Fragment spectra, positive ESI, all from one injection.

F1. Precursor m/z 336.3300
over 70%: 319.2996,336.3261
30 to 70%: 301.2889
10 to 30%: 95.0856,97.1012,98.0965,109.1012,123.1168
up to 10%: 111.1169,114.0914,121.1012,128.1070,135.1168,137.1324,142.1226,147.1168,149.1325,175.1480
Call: Fragments with one fitting formula: 135.1168 C10H15+, 128.1070 C7H14NO+, 123.1168 C9H15+, 121.1012 C9H13+, 114.0914 C6H12NO+, 111.1169 C8H15+, 109.1012 C8H13+, 98.0965 C6H12N+, 97.1012 C7H13+, 95.0856 C7H11+. No confident formula. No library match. Retention time: 33.4 min.

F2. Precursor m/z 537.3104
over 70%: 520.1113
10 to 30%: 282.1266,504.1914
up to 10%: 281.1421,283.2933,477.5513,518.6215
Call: Likely siloxane background ion. This scan alone may not settle the call. Estimated probability 0.93. Retention time: 33.4 min.

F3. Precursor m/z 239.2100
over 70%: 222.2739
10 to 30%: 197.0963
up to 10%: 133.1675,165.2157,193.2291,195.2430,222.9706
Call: The ion is C14H27N2O+. This scan alone may not settle the call. Much of the strong signal is not assigned to this ion. Retention time: 33.5 min.

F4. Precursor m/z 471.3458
over 70%: 165.1636 [C12H21+],209.1534 [C13H21O2+]
30 to 70%: 109.1012 [C8H13+],123.1168 [C9H15+],163.1480 [C12H19+],164.9204,205.1584 [C14H21O+],233.1534 [C15H21O2+],251.1639 [C15H23O3+]
10 to 30%: 95.0855 [C7H11+],121.1011 [C9H13+],139.0751 [C8H11O2+],151.1480 [C11H19+],153.0910 [C9H13O2+],181.1585 [C12H21O+],191.1428 [C13H19O+],207.1378 [C13H19O2+],345.2054 [C21H29O4+ loss of C9H18]
Call: Likely formula C30H46O4 ([M+H]+, ion C30H47O4+). Estimated probability 0.81. Retention time: 33.5 min.

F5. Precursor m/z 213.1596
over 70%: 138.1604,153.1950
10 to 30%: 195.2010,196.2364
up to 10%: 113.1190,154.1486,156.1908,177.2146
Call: The ion is C11H21N2O2+. This scan alone may not settle the call. Much of the strong signal is not assigned to this ion. Retention time: 33.6 min.

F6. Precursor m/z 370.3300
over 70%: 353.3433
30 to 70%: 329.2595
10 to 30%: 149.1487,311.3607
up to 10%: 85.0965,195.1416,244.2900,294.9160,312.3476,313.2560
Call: The ion is C22H44NO3+. This scan alone may not settle the call. Much of the strong signal is not assigned to this ion. Retention time: 33.7 min.

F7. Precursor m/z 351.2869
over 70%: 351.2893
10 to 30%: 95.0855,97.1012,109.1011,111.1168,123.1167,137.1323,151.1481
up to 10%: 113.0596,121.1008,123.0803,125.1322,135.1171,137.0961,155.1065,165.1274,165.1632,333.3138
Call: Fragments with one fitting formula: 165.1632 C12H21+, 151.1481 C11H19+, 137.1323 C10H17+, 137.0961 C9H13O+, 135.1171 C10H15+, 125.1322 C9H17+, 123.1167 C9H15+, 121.1008 C9H13+, 111.1168 C8H15+, 109.1011 C8H13+, 97.1012 C7H13+, 95.0855 C7H11+. Formula candidates: C22H39O3+ (91% of fragment height). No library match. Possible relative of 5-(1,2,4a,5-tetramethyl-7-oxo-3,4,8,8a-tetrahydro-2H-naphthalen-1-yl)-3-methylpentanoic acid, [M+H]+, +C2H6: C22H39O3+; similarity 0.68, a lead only. Retention time: 33.8 min.

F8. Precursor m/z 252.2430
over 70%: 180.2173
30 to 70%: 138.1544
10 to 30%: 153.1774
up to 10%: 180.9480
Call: The ion is C15H30N3+. This scan alone may not settle the call. Much of the strong signal is not assigned to this ion. Retention time: 33.8 min.

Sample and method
Organism: Homo sapiens
Instrument: LTQ Orbitrap Velos
Treatment: icMERS-CoV infection
Material: primary human airway epithelial cells
Time: 48 h
Method: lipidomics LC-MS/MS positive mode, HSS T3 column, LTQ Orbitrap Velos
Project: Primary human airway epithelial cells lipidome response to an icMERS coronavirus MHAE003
